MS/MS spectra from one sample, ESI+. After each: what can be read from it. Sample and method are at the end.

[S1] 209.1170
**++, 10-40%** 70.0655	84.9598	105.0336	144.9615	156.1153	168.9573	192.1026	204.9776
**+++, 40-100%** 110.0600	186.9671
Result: By mass alone: 70.0655 C4H8N+. RT = 49 s

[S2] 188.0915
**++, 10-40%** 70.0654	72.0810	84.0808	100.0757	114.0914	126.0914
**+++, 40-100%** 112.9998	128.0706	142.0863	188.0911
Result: Likely formula C8H13NO4 ([M+H]+, ion C8H14NO4+). Estimated probability 0.84. RT = 20 s.
Fragment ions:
  188.0911: precursor
  142.0863: C7H12NO2+
  128.0706: C6H10NO2+
  126.0914: C7H12NO+
  114.0914: C6H12NO+
  100.0757: C5H10NO+
  84.0808: C5H10N+
  72.0810: C4H10N+
  70.0654: C4H8N+

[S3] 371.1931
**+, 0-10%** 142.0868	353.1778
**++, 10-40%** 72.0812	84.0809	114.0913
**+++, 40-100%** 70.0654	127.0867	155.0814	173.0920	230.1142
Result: By mass alone: 173.0920 C7H13N2O3+, 142.0868 C7H12NO2+, 127.0867 C6H11N2O+, 114.0913 C6H12NO+, 84.0809 C5H10N+, 72.0812 C4H10N+, 70.0654 C4H8N+. Often a marker: 70.0654 (proline immonium); isomers are possible. RT = 74 s

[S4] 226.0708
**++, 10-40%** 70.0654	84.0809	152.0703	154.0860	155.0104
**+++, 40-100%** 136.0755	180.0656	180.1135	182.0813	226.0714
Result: Likely formula C10H11NO5 ([M+H]+, ion C10H12NO5+). Estimated probability 0.80. RT = 40 s.
Fragment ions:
  226.0714: precursor
  182.0813: C9H12NO3+
  180.0656: C9H10NO3+
  154.0860: C8H12NO2+
  152.0703: C8H10NO2+
  136.0755: C8H10NO+
  70.0654: C4H8N+

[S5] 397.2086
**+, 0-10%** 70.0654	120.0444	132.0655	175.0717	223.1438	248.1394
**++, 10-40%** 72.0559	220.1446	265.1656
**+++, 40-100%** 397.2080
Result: Ion formula probably C18H29N4O6+. Estimated probability 0.55. RT = 29 s.
Fragment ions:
  397.2080: precursor
  265.1656: C13H21N4O2+
  248.1394: C13H18N3O2+
  223.1438: C12H19N2O2+
  220.1446: C12H18N3O+
  175.0717: C6H11N2O4+
  132.0655: C5H10NO3+
  120.0444: C7H6NO+
  70.0654: C4H8N+

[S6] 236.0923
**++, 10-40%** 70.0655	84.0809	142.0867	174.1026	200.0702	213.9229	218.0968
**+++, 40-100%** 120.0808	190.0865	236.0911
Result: Ion formula probably C12H14NO4+. Estimated probability 0.70. RT = 32 s.
Fragment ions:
  236.0911: precursor
  200.0702: C12H10NO2+
  190.0865: C11H12NO2+
  120.0808: C8H10N+
  84.0809: C5H10N+
  70.0655: C4H8N+

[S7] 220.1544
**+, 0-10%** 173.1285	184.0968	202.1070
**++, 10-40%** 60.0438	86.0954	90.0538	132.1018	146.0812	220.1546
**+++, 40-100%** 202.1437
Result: Likely formula C10H21NO4 ([M+H]+, ion C10H22NO4+). This scan alone may not settle the call. Estimated probability 0.92. RT = 30 s.
Candidates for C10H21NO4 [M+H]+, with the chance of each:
  Miglustat, CCCCN1CC(O)C(O)C(O)C1CO: 0.10
  none of these: 0.90
Fragment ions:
  220.1546: precursor
  202.1437: C10H20NO3+
  146.0812: C6H12NO3+
  132.1018: C6H14NO2+
  60.0438: C2H6NO+

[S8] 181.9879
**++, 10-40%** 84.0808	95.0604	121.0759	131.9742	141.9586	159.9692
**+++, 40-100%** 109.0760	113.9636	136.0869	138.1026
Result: No confident match or formula. RT = 14 s

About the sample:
Organism: Mus musculus
Mass spectrometer: Q Exactive
Preparation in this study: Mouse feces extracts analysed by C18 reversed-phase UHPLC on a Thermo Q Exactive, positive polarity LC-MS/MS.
Sample metadata: material: feces; medium: normal chow diet; genotype: Fpr1 knockout
Data set: SEED - Fpr1
Keywords: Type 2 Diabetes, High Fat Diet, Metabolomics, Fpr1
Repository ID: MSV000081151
